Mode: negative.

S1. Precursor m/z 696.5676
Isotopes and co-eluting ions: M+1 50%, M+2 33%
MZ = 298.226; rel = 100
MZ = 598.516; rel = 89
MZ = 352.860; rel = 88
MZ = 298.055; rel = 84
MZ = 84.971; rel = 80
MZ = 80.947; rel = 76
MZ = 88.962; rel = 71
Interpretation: Reads as inorganic or metal-containing ion. tR 6.3 min. Collision energy 35.

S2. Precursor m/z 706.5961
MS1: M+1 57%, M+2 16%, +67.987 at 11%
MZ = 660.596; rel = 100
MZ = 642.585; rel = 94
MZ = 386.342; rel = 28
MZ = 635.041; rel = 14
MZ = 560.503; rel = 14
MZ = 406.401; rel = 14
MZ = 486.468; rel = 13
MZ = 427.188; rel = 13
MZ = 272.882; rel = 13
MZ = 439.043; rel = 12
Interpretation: Candidate ion formulas, none certain: C43H80NO6-, score 0.64. If C43H80NO6-: fragment formulas: 660.596 C42H78NO4-, 642.585 C42H76NO3-, 560.503 C36H66NO3-, 486.468 C33H60NO-, 406.401 C27H52NO-, 386.342 C26H44NO-. tR 6.3 min. Collision energy 35.

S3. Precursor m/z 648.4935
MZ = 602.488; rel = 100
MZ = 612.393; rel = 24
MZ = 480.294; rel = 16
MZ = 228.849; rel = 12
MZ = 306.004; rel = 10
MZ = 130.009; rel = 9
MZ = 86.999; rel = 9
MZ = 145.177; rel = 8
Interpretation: The ion is C37H66N3O6-. A better scan would help confirm this. The spectrum may be mixed. tR 6.3 min. Collision energy 35.
Assigned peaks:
602.488 = C36H64N3O4- (loss of CH2O2)

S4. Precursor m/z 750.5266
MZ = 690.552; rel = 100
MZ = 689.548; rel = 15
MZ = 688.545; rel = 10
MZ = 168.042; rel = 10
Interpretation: The ion is C39H77NO10P-. A better scan would help confirm this. The spectrum may be mixed. tR 6.4 min. Collision energy 35.

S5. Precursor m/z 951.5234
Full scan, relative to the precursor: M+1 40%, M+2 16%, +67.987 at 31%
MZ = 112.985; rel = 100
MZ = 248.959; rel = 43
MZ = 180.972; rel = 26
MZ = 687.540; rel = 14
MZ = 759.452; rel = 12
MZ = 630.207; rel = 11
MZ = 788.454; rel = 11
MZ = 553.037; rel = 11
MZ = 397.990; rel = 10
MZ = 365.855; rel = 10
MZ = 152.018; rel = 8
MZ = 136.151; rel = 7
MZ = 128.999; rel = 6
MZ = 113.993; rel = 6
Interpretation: Tentatively the lipid PI 38:5 (C47H81O13P, [M-H+HCOONa]-). Another ion of the same compound would help confirm this. tR 6.4 min. Collision energy 35.
Assigned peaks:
112.985 = C2H2NaO4-

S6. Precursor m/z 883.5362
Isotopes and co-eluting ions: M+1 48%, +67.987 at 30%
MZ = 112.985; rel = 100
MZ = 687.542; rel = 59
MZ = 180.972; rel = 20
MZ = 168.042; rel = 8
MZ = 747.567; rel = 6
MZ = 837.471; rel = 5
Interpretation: Ion formula probably C47H80O13P-. A better scan would help confirm this. Some main peaks are unassigned, so the spectrum may be mixed. tR 6.4 min. Collision energy 35.

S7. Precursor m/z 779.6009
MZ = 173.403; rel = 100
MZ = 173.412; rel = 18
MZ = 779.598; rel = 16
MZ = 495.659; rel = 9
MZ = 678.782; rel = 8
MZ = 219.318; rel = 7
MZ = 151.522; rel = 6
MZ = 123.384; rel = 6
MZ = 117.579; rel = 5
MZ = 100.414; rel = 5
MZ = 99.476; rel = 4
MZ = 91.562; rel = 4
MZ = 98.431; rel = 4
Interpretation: Ion formula probably C46H83O9-. A better scan would help confirm this. Some main peaks are unassigned, so the spectrum may be mixed. tR 6.4 min. Collision energy 35.

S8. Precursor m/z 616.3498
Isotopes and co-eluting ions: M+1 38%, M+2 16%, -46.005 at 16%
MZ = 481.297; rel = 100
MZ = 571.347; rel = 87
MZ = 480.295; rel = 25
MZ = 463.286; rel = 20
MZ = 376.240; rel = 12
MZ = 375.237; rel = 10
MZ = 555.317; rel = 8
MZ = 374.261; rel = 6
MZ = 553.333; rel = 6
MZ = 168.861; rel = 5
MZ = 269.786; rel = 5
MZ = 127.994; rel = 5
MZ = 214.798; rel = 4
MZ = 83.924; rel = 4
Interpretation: Candidate ion formulas, none certain: C34H50NO9-, score 0.23; C31H54NO9S-, score 0.22. tR 6.4 min. Collision energy 35.

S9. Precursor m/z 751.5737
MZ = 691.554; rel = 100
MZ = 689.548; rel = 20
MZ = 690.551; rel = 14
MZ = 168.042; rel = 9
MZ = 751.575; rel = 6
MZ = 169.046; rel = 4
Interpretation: Ion formula probably C44H79O9-. A better scan would help confirm this. tR 6.4 min. Collision energy 35.
Assigned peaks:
751.575 = C44H79O9- (precursor)
691.554 = C42H75O7- (loss of C2H4O2)

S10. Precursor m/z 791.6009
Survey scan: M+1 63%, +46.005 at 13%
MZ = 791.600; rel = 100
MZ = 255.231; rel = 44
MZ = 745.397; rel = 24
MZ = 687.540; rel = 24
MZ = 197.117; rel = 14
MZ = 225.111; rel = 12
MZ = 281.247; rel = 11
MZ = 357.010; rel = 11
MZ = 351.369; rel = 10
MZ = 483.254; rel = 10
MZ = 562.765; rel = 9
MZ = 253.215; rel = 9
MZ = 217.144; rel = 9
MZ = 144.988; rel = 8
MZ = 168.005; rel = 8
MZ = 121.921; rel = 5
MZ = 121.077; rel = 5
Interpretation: Ion formula probably C47H83O9-. A better scan would help confirm this. tR 6.5 min. Collision energy 35.
Assigned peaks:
791.600 = C47H83O9- (precursor)
483.254 = C25H39O9-
281.247 = C18H33O2-
255.231 = C16H31O2-
253.215 = C16H29O2-
225.111 = C12H17O4-
217.144 = C11H21O4-
197.117 = C11H17O3-

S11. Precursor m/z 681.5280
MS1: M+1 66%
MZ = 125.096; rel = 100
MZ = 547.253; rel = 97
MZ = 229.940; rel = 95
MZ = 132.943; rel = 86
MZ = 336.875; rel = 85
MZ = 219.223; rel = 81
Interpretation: The ion is C40H73O8-. A better scan would help confirm this. Some main peaks are unassigned, so the spectrum may be mixed. tR 6.5 min. Collision energy 35.

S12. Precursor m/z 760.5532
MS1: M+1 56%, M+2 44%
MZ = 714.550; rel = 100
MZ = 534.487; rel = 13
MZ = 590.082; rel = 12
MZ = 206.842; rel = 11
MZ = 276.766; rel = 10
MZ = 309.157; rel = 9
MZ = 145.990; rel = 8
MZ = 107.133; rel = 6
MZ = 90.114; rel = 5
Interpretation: The ion is C41H78NO11-. A better scan would help confirm this. tR 6.5 min. Collision energy 35.
Assigned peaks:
714.550 = C40H76NO9- (loss of CH2O2)
534.487 = C34H64NO3-

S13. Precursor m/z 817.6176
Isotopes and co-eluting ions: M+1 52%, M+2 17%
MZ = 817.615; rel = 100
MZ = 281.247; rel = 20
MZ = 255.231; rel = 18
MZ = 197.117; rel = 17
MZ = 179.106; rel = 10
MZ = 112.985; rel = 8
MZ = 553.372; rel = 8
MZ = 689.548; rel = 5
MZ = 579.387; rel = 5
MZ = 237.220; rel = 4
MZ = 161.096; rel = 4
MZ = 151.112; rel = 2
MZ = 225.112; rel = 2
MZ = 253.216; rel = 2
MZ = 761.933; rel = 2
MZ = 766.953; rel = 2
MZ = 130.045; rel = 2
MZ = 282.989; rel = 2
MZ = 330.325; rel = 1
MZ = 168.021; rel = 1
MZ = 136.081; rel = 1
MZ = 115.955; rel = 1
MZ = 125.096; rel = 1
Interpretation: Ion formula probably C49H85O9-. tR 6.5 min. Collision energy 35.
Assigned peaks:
817.615 = C49H85O9- (precursor)
689.548 = C46H73O4- (loss of C3H12O5)
579.387 = C33H55O8-
553.372 = C31H53O8-
281.247 = C18H33O2-
255.231 = C16H31O2-
253.216 = C16H29O2-
237.220 = C16H29O-
225.112 = C12H17O4-
197.117 = C11H17O3-
179.106 = C11H15O2-
161.096 = C11H13O-
151.112 = C10H15O-
125.096 = C8H13O-

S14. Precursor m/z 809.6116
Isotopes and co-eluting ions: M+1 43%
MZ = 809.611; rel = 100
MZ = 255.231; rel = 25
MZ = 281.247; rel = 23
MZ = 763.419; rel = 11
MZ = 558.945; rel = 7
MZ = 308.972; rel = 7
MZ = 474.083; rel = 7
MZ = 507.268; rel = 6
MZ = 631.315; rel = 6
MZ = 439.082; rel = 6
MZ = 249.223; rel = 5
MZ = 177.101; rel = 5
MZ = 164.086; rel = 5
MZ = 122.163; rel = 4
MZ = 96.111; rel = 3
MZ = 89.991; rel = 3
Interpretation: Ion formula probably C47H85O10-. A better scan would help confirm this. tR 6.5 min. Collision energy 35.

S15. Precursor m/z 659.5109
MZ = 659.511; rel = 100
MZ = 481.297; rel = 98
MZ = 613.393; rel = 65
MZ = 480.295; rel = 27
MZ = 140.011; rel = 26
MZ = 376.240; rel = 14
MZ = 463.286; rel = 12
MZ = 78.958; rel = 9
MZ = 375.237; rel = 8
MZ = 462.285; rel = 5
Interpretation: Ion formula probably C36H72N2O6P-. Some main peaks are unassigned, so the spectrum may be mixed. The spectrum may be mixed. tR 6.5 min. Collision energy 35.

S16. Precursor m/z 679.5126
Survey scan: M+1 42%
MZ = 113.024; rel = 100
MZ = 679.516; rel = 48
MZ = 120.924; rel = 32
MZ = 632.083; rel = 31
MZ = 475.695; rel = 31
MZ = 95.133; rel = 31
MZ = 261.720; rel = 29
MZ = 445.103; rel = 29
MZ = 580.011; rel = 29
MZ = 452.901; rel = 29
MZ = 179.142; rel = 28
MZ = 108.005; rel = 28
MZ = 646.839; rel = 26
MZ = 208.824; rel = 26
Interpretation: The ion is C40H71O8-. A better scan would help confirm this. Some main peaks are unassigned, so the spectrum may be mixed. tR 6.6 min. Collision energy 35.

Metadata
Organism or sample type: Homo sapiens
MS platform: Obitrap ID-X Tribrid
Material: tibial bone
Method: HILIC, negative ESI, metabolomics
Decomposition stage: Fresh
Clinical group: deceased body donor
Time: 2-10 days (fresh, pre-placement)
Dataset: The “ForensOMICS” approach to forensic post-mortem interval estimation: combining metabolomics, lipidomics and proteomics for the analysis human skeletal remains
